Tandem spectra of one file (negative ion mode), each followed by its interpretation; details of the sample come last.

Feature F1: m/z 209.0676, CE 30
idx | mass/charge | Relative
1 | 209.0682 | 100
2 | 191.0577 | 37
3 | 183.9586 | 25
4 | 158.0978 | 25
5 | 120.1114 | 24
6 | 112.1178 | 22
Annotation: Best ion formula, uncertain: C7H13O7-. A better scan would help confirm this. Elutes at 274 s.

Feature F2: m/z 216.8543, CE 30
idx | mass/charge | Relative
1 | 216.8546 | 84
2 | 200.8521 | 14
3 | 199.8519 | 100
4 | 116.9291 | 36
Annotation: Likely inorganic or metal-containing ion. Confidence 0.80. Elutes at 276 s.

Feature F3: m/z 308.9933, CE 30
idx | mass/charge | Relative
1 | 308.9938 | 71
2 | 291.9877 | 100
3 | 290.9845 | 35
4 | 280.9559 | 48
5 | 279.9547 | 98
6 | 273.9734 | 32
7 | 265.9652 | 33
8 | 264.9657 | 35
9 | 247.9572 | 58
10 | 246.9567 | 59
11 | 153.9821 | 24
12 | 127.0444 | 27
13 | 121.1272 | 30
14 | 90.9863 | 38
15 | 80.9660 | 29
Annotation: Likely inorganic or metal-containing ion. Confidence 0.80. Elutes at 274 s.

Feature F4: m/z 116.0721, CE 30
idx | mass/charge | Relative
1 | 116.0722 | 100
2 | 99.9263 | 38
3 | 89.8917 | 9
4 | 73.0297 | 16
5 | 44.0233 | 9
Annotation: Likely formula C5H11NO2 ([M-H]-, ion C5H10NO2-). Elutes at 274 s.

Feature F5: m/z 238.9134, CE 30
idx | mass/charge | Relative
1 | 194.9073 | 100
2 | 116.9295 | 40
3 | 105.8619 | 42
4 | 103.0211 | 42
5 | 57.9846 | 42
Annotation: Likely inorganic or metal-containing ion. Confidence 0.65. Elutes at 275 s.

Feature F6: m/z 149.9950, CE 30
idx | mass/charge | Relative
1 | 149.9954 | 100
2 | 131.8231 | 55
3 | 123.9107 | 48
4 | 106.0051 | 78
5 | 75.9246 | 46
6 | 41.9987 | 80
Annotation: Best ion formula, uncertain: C5N3O3-. Elutes at 275 s.

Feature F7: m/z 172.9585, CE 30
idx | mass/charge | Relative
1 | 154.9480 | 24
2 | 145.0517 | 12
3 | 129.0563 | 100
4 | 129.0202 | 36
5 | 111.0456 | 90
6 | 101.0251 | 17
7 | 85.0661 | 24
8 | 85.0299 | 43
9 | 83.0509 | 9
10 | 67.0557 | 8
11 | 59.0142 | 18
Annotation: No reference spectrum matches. Formula: undetermined. The spectrum may be mixed. Elutes at 276 s.

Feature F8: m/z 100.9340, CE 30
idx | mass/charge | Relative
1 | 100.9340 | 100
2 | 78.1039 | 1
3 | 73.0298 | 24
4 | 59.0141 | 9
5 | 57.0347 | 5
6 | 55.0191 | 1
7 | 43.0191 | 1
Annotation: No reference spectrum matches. Formula: undetermined. Elutes at 273 s.

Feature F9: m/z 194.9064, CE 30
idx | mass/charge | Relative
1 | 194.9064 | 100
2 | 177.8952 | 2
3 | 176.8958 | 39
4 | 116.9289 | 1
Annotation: Likely inorganic or metal-containing ion. Confidence 0.80. Elutes at 276 s.

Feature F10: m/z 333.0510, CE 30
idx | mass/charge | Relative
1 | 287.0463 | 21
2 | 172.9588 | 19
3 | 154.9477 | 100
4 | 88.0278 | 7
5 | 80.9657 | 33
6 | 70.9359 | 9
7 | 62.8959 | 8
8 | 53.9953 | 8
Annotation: Likely inorganic or metal-containing ion. Confidence 0.80. Elutes at 276 s.

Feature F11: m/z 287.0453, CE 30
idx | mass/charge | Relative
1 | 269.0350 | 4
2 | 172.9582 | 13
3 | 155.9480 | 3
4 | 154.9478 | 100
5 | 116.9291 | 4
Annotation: Likely inorganic or metal-containing ion. Confidence 0.80. Elutes at 275 s.

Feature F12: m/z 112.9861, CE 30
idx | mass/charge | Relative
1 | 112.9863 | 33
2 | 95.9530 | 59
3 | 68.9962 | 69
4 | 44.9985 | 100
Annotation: Ion formula C2F3O2-; adduct and structure open. Much of the strong signal is not assigned to this ion. The spectrum may be mixed. Elutes at 276 s.

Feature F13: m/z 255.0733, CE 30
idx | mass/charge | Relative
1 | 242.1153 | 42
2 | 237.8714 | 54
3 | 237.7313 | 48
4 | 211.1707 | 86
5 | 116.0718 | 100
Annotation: Best ion formula, uncertain: C8H15O9-. Another ion of the same compound would help confirm this. Elutes at 275 s.

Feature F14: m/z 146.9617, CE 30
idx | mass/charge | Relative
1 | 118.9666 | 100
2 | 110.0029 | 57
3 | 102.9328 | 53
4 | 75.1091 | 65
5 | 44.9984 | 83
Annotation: Likely inorganic or metal-containing ion. A better scan would help confirm this. Confidence 0.76. Elutes at 276 s.

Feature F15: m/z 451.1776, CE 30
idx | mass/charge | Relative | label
1 | 421.1619 | 30 | 
2 | 408.1223 | 48 | C23H20O7-•
3 | 393.1001 | 100 | C22H17O7- (C4H10 lost)
4 | 316.7190 | 27 | 
Annotation: Best ion formula, uncertain: C26H27O7-. Confidence 0.59. Elutes at 274 s.
Structure candidates for C26H28O7 [M-H]-, most likely first: Broussoflavonol B, COc1c(-c2ccc(O)c(O)c2)oc2c(CC=C(C)C)c(O)c(CC=C(C)C)c(O)c2c1=O 25%; other 75%

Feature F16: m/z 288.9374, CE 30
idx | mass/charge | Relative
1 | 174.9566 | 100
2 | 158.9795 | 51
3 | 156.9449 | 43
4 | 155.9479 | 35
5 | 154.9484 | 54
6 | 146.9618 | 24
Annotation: Likely inorganic or metal-containing ion. Confidence 0.80. Elutes at 273 s.

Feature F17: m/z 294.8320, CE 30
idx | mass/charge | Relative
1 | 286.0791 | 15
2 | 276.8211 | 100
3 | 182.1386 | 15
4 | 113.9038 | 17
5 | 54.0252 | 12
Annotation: Likely inorganic or metal-containing ion. A better scan would help confirm this. Confidence 0.78. Elutes at 273 s.

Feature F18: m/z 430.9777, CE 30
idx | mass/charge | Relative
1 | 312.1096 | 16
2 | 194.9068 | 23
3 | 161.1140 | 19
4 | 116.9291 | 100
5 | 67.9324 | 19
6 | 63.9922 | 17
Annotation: Likely inorganic or metal-containing ion. Confidence 0.65. Elutes at 275 s.

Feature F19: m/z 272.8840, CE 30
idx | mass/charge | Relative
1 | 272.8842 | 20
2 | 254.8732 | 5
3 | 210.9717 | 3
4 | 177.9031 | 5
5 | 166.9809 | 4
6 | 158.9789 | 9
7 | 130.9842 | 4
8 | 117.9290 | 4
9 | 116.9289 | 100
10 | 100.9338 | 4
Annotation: Likely inorganic or metal-containing ion. Confidence 0.80. Elutes at 274 s.

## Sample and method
Instrument: Thermo Orbitrap Exploris 120
Preparation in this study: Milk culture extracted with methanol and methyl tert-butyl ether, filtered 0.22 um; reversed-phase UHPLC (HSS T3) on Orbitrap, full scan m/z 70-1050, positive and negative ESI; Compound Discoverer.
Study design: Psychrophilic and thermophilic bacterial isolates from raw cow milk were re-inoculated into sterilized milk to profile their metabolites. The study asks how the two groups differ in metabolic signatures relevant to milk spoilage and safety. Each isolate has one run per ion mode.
Sample: group: thermophile; method: negative ion mode; material: sterilized milk culture; treatment: thermophilic isolate inoculated, 55 C for 48 hours; strain: isolate FR1
Data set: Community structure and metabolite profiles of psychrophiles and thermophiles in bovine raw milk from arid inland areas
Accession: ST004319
